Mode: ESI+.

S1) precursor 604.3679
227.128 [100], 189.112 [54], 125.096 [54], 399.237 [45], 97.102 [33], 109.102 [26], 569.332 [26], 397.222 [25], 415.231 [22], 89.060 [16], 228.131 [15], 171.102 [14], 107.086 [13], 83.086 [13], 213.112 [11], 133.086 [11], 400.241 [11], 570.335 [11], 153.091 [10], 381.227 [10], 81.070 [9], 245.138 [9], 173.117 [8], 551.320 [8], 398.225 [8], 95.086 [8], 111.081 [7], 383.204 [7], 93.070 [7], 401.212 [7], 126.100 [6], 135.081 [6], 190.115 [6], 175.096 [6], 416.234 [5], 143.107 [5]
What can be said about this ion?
Best ion formula, uncertain: C30H54NO11+. Observed at 5.0 min.
Assigned peaks: 81.070 = C6H9+; 83.086 = C6H11+; 89.060 = C4H9O2+; 93.070 = C7H9+; 95.086 = C7H11+; 97.102 = C7H13+; 107.086 = C8H11+; 109.102 = C8H13+; 111.081 = C7H11O+; 125.096 = C8H13O+; 135.081 = C9H11O+; 143.107 = C8H15O2+; 153.091 = C9H13O2+; 171.102 = C9H15O3+; 173.117 = C9H17O3+; 175.096 = C8H15O4+; 189.112 = C9H17O4+; 213.112 = C11H17O4+; 227.128 = C12H19O4+; 245.138 = C12H21O5+; 381.227 = C21H33O6+; 397.222 = C21H33O7+; 399.237 = C21H35O7+; 415.231 = C21H35O8+; 551.320 = C30H47O9+ (2 H2O + NH3 lost); 569.332 = C30H49O10+ (H2O + NH3 lost)

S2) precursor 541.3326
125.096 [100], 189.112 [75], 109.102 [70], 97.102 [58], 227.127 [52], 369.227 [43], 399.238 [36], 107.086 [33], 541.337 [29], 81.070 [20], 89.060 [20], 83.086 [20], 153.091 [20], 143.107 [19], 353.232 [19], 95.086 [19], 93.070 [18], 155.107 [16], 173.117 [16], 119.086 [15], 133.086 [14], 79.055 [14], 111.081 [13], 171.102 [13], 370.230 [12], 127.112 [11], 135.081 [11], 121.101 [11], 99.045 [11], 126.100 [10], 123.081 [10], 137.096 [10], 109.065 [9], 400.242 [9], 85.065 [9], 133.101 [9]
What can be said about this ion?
Best ion formula, uncertain: C27H50NaO9+. The call may need more than this one scan. Confidence 0.56. Observed at 5.0 min.
Candidates for C27H50O9 [M+Na]+, with the chance of each: CCCCCCCCC(CC(=O)O)OC(=O)CC(CCCCCCC)OC1OC(C)C(O)C(O)C1O (in silico) (8%); CCCCCCCC(CC(=O)OC)OC(=O)CC(CCCCCCC)OC1OC(C)C(O)C(O)C1O (in silico) (3%); none of these (89%)
Assigned peaks: 79.055 = C6H7+; 81.070 = C6H9+; 83.086 = C6H11+; 85.065 = C5H9O+; 89.060 = C4H9O2+; 93.070 = C7H9+; 95.086 = C7H11+; 97.102 = C7H13+; 99.045 = C5H7O2+; 107.086 = C8H11+; 109.065 = C7H9O+; 109.102 = C8H13+; 111.081 = C7H11O+; 119.086 = C9H11+; 121.101 = C9H13+; 123.081 = C8H11O+; 125.096 = C8H13O+; 127.112 = C8H15O+; 135.081 = C9H11O+; 137.096 = C9H13O+; 143.107 = C8H15O2+; 153.091 = C9H13O2+; 155.107 = C9H15O2+; 171.102 = C9H15O3+; 173.117 = C9H17O3+; 189.112 = C9H17O4+; 227.127 = C12H19O4+; 353.232 = C20H33O5+; 541.337 = C27H50NaO9+ precursor

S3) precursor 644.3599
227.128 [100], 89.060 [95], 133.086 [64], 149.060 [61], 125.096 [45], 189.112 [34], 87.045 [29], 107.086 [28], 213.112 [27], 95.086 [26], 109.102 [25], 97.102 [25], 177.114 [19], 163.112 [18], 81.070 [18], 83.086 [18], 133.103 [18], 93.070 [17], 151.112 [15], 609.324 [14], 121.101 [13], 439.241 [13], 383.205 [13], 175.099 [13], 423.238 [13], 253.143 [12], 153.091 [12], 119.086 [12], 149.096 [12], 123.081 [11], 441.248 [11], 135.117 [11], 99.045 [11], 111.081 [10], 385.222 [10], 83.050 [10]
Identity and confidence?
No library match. No confident formula. Losses from the precursor: H2O + NH3 to 609.324. Low-mass fragments fit 149.096 C10H13O+, 135.117 C10H15+, 125.096 C8H13O+, 123.081 C8H11O+, 121.101 C9H13+, 119.086 C9H11+, 111.081 C7H11O+, 109.102 C8H13+, 107.086 C8H11+, 99.045 C5H7O2+, 97.102 C7H13+, 95.086 C7H11+, 93.070 C7H9+, 89.060 C4H9O2+, 87.045 C4H7O2+, 83.086 C6H11+, 83.050 C5H7O+, 81.070 C6H9+. Possible markers: 89.060 (polyethylene glycol unit). Observed at 5.0 min.

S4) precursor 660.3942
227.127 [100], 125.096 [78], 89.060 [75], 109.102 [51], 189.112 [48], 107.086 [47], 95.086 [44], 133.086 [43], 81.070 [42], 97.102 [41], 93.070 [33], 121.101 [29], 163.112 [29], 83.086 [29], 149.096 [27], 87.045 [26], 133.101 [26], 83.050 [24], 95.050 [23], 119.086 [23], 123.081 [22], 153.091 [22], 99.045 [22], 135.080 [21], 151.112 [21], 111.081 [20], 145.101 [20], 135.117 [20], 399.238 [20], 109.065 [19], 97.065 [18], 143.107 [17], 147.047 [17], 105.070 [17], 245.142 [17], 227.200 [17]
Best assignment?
Best ion formula, uncertain: C33H58NO12+. This ion alone may not settle the call. Confidence 0.69. Observed at 5.0 min.
Assigned peaks: 81.070 = C6H9+; 83.050 = C5H7O+; 83.086 = C6H11+; 87.045 = C4H7O2+; 89.060 = C4H9O2+; 93.070 = C7H9+; 95.050 = C6H7O+; 95.086 = C7H11+; 97.065 = C6H9O+; 97.102 = C7H13+; 99.045 = C5H7O2+; 105.070 = C8H9+; 107.086 = C8H11+; 109.065 = C7H9O+; 109.102 = C8H13+; 111.081 = C7H11O+; 119.086 = C9H11+; 121.101 = C9H13+; 123.081 = C8H11O+; 125.096 = C8H13O+; 135.080 = C9H11O+; 135.117 = C10H15+; 143.107 = C8H15O2+; 145.101 = C11H13+; 149.096 = C10H13O+; 151.112 = C10H15O+; 153.091 = C9H13O2+; 163.112 = C11H15O+; 189.112 = C9H17O4+; 227.127 = C12H19O4+; 227.200 = C14H27O2+; 245.142 = C15H19NO2+•; 399.238 = C21H35O7+

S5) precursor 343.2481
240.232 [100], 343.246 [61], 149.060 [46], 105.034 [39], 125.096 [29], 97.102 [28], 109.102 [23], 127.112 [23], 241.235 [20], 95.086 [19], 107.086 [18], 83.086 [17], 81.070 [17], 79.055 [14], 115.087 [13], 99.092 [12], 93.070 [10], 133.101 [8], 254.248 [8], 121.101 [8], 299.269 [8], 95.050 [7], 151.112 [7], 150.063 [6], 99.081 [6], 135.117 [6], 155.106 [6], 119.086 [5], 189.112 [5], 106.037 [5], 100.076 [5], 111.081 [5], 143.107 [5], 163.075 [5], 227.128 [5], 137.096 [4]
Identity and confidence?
Composition C19H35O5+; not identified further. This scan alone may not settle the call. Confidence 0.96. Observed at 5.0 min.
Assigned peaks: 79.055 = C6H7+; 81.070 = C6H9+; 83.086 = C6H11+; 93.070 = C7H9+; 95.050 = C6H7O+; 95.086 = C7H11+; 97.102 = C7H13+; 99.081 = C6H11O+; 105.034 = C7H5O+; 107.086 = C8H11+; 109.102 = C8H13+; 111.081 = C7H11O+; 119.086 = C9H11+; 121.101 = C9H13+; 125.096 = C8H13O+; 127.112 = C8H15O+; 135.117 = C10H15+; 137.096 = C9H13O+; 143.107 = C8H15O2+; 149.060 = C9H9O2+; 151.112 = C10H15O+; 155.106 = C9H15O2+; 163.075 = C10H11O2+; 189.112 = C9H17O4+; 227.128 = C12H19O4+; 343.246 = C19H35O5+ precursor

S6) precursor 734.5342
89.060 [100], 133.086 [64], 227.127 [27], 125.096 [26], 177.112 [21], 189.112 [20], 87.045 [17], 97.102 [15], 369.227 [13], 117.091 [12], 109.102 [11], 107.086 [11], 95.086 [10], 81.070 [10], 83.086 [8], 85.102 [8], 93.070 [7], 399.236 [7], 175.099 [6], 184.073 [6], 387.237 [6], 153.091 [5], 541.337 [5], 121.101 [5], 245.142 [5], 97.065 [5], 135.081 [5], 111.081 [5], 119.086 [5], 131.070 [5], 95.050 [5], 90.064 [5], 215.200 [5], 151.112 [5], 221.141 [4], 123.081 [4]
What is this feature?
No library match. Ranked ion formulas (unconfirmed): C39H77NO9P+ (score 0.71, explains 97%). The first would be C39H76NO9P as [M+H]+. Under C39H77NO9P+: fragments: 369.227 C20H33O6+, 227.127 C12H19O4+, 215.200 C13H27O2+, 189.112 C9H17O4+, 184.073 C5H15NO4P+, 153.091 C9H13O2+, 151.112 C10H15O+, 135.081 C9H11O+, 131.070 C6H11O3+, 125.096 C8H13O+, 123.081 C8H11O+, 121.101 C9H13+, 119.086 C9H11+, 117.091 C6H13O2+, 111.081 C7H11O+, 109.102 C8H13+, 107.086 C8H11+, 97.102 C7H13+, 97.065 C6H9O+, 95.086 C7H11+, 95.050 C6H7O+, 93.070 C7H9+, 87.045 C4H7O2+, 85.102 C6H13+, 83.086 C6H11+, 81.070 C6H9+. Observed at 5.0 min.

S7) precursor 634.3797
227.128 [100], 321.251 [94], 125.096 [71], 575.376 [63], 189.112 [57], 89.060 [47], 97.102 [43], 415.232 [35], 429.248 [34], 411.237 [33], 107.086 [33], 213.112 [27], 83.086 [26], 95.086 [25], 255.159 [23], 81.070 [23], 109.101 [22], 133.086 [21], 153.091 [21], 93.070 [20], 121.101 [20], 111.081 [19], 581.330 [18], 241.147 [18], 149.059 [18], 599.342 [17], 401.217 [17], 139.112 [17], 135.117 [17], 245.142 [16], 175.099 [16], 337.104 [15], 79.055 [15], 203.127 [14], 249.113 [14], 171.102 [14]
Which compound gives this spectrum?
Best ion formula, uncertain: C31H56NO12+. Confidence 0.71. Observed at 5.0 min.
Assigned peaks: 79.055 = C6H7+; 81.070 = C6H9+; 83.086 = C6H11+; 89.060 = C4H9O2+; 93.070 = C7H9+; 95.086 = C7H11+; 97.102 = C7H13+; 107.086 = C8H11+; 109.101 = C8H13+; 111.081 = C7H11O+; 121.101 = C9H13+; 125.096 = C8H13O+; 135.117 = C10H15+; 139.112 = C9H15O+; 149.059 = C9H9O2+; 153.091 = C9H13O2+; 171.102 = C9H15O3+; 175.099 = C11H13NO+•; 189.112 = C9H17O4+; 203.127 = C10H19O4+; 213.112 = C11H17O4+; 227.128 = C12H19O4+; 241.147 = C16H19NO+•; 245.142 = C15H19NO2+•; 249.113 = C14H17O4+; 255.159 = C14H23O4+; 401.217 = C20H33O8+; 411.237 = C22H35O7+; 415.232 = C21H35O8+; 429.248 = C22H37O8+; 581.330 = C31H49O10+ (2 H2O + NH3 lost); 599.342 = C31H51O11+ (H2O + NH3 lost)

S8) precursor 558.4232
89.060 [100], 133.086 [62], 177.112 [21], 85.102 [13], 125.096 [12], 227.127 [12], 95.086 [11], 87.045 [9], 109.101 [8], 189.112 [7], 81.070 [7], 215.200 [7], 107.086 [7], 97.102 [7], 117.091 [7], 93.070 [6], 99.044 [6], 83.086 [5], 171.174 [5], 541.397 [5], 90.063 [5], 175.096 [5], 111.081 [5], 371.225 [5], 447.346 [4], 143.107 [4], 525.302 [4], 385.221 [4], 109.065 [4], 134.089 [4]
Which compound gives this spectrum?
Likely formula C27H56O10 ([M+NH4]+, ion C27H60NO10+). This scan alone may not settle the call. Confidence 0.74. Observed at 5.0 min.
Candidates for C27H56O10 [M+NH4]+, with the chance of each: CCCCCCCCCOCCOCCOCCOCCOCCOCCOCCOCCOCCO (48%); none of these (52%)
Assigned peaks: 81.070 = C6H9+; 83.086 = C6H11+; 85.102 = C6H13+; 87.045 = C4H7O2+; 89.060 = C4H9O2+; 93.070 = C7H9+; 95.086 = C7H11+; 97.102 = C7H13+; 99.044 = C5H7O2+; 107.086 = C8H11+; 109.065 = C7H9O+; 109.101 = C8H13+; 111.081 = C7H11O+; 117.091 = C6H13O2+; 125.096 = C8H13O+; 143.107 = C8H15O2+; 171.174 = C11H23O+; 175.096 = C8H15O4+; 177.112 = C8H17O4+; 189.112 = C9H17O4+; 215.200 = C13H27O2+; 227.127 = C12H19O4+; 541.397 = C27H57O10+ (NH3 lost)

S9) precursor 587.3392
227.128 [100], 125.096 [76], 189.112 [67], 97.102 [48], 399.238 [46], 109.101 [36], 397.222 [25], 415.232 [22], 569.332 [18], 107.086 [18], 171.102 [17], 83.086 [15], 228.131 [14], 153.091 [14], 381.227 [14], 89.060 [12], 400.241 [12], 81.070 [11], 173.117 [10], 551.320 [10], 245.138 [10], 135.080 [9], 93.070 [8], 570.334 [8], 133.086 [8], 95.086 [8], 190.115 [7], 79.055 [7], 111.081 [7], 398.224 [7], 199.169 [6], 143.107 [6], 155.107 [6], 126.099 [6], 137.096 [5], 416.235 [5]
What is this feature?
Best ion formula, uncertain: C30H51O11+. Observed at 5.0 min.
Assigned peaks: 79.055 = C6H7+; 81.070 = C6H9+; 83.086 = C6H11+; 89.060 = C4H9O2+; 93.070 = C7H9+; 95.086 = C7H11+; 97.102 = C7H13+; 107.086 = C8H11+; 109.101 = C8H13+; 111.081 = C7H11O+; 125.096 = C8H13O+; 135.080 = C9H11O+; 137.096 = C9H13O+; 143.107 = C8H15O2+; 153.091 = C9H13O2+; 155.107 = C9H15O2+; 171.102 = C9H15O3+; 173.117 = C9H17O3+; 189.112 = C9H17O4+; 199.169 = C12H23O2+; 227.128 = C12H19O4+; 245.138 = C12H21O5+; 381.227 = C21H33O6+; 397.222 = C21H33O7+; 399.238 = C21H35O7+; 415.232 = C21H35O8+; 551.320 = C30H47O9+ (2 H2O lost); 569.332 = C30H49O10+ (H2O lost)

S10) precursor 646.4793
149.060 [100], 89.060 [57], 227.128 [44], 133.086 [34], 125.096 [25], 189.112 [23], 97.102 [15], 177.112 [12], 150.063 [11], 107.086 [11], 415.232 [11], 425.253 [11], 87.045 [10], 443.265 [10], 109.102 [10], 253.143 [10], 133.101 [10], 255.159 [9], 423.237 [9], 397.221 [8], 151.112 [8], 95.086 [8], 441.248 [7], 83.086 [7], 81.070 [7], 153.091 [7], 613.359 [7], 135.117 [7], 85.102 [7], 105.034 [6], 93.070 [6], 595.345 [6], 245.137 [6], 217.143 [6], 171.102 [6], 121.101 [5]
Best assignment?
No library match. No confident formula. Low-mass fragments fit 171.102 C9H15O3+, 135.117 C10H15+, 125.096 C8H13O+, 121.101 C9H13+, 109.102 C8H13+, 107.086 C8H11+, 97.102 C7H13+, 95.086 C7H11+, 93.070 C7H9+, 89.060 C4H9O2+, 87.045 C4H7O2+, 85.102 C6H13+, 83.086 C6H11+, 81.070 C6H9+. Possible markers: 89.060 (polyethylene glycol unit). Observed at 5.1 min.

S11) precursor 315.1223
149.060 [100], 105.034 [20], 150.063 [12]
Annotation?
Likely Diethylene glycol dibenzoate, O=C(OCCOCCOC(=O)c1ccccc1)c1ccccc1 or a close isomer (C18H18O5, [M+H]+). Confidence 0.89. Observed at 5.1 min.
Candidates for C18H18O5 [M+H]+, with the chance of each: Diethylene glycol dibenzoate, O=C(OCCOCCOC(=O)c1ccccc1)c1ccccc1 (42%); none of these (58%)
Assigned peaks: 105.034 = C7H5O+; 149.060 = C9H9O2+

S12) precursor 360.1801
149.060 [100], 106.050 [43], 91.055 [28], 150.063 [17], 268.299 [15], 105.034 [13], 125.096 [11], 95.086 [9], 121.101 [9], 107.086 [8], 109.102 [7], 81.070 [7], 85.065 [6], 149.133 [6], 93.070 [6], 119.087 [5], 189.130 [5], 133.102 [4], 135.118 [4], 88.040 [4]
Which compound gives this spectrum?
Best ion formula, uncertain: C20H26NO5+. This scan alone may not settle the call. Confidence 0.73. Observed at 5.1 min.
Assigned peaks: 81.070 = C6H9+; 85.065 = C5H9O+; 91.055 = C7H7+; 93.070 = C7H9+; 95.086 = C7H11+; 105.034 = C7H5O+; 107.086 = C8H11+; 109.102 = C8H13+; 121.101 = C9H13+; 125.096 = C8H13O+; 149.060 = C9H9O2+; 149.133 = C11H17+

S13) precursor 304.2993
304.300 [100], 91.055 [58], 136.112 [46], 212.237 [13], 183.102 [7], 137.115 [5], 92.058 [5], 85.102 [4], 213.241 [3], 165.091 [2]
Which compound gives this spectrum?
Likely formula C21H38N ([M]+, ion C21H38N+). Class: Benzene and substituted derivatives. Confidence 0.89. Observed at 5.1 min.
Candidates for C21H38N [M]+, with the chance of each: Benzododecinium, CCCCCCCCCCCC[N+](C)(C)Cc1ccccc1 (30%); benzyl-dodecan-2-yl-dimethylazanium, CCCCCCCCCCC(C)[N+](C)(C)Cc1ccccc1 (5%); none of these (65%)
Assigned peaks: 85.102 = C6H13+; 91.055 = C7H7+; 136.112 = C9H14N+; 212.237 = C14H30N+ (C7H8 lost); 304.300 = C21H38N+ precursor

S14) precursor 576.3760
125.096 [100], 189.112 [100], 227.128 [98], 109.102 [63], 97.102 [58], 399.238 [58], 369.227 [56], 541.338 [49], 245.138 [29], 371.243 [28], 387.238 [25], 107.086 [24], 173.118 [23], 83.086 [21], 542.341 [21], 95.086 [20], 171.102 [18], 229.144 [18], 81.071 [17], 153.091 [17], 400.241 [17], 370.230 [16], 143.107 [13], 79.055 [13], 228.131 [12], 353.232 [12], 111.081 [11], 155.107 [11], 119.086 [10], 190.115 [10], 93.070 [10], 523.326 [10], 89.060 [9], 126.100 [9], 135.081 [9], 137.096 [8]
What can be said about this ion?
Best ion formula, uncertain: C29H54NO10+. Observed at 5.1 min.
Assigned peaks: 79.055 = C6H7+; 81.071 = C6H9+; 83.086 = C6H11+; 89.060 = C4H9O2+; 93.070 = C7H9+; 95.086 = C7H11+; 97.102 = C7H13+; 107.086 = C8H11+; 109.102 = C8H13+; 111.081 = C7H11O+; 119.086 = C9H11+; 125.096 = C8H13O+; 135.081 = C9H11O+; 137.096 = C9H13O+; 143.107 = C8H15O2+; 153.091 = C9H13O2+; 155.107 = C9H15O2+; 171.102 = C9H15O3+; 173.118 = C9H17O3+; 189.112 = C9H17O4+; 227.128 = C12H19O4+; 229.144 = C12H21O4+; 245.138 = C12H21O5+; 353.232 = C20H33O5+; 369.227 = C20H33O6+; 371.243 = C20H35O6+; 387.238 = C20H35O7+; 399.238 = C21H35O7+; 523.326 = C29H47O8+ (2 H2O + NH3 lost); 541.338 = C29H49O9+ (H2O + NH3 lost)

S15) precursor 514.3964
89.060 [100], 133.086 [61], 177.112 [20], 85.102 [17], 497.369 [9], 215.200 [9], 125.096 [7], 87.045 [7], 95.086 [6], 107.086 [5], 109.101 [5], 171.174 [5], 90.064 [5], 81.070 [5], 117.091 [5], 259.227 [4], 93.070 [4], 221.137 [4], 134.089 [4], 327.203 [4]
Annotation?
[M+NH4]+ of C25H52O9; best candidate, uncertain: CCCCCCCCCOCCOCCOCCOCCOCCOCCOCCOCCO. Class: Organooxygen compounds. Confidence 0.62. Observed at 5.1 min.
Candidates for C25H52O9 [M+NH4]+, with the chance of each: CCCCCCCCCOCCOCCOCCOCCOCCOCCOCCOCCO (62%); none of these (38%)
Assigned peaks: 81.070 = C6H9+; 85.102 = C6H13+; 87.045 = C4H7O2+; 89.060 = C4H9O2+; 93.070 = C7H9+; 95.086 = C7H11+; 107.086 = C8H11+; 109.101 = C8H13+; 117.091 = C6H13O2+; 125.096 = C8H13O+; 171.174 = C11H23O+; 177.112 = C8H17O4+; 215.200 = C13H27O2+; 259.227 = C15H31O3+; 327.203 = C14H31O8+; 497.369 = C25H53O9+ (NH3 lost)

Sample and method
Listed for the study as a whole: Homo sapiens, environmental samples
MS platform: Orbitrap (Q-Exactive)
Study design: Runs are organised into five groups on two plates, with blanks and QC runs.
Preparation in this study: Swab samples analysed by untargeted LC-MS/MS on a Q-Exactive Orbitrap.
Material: swab
Accession: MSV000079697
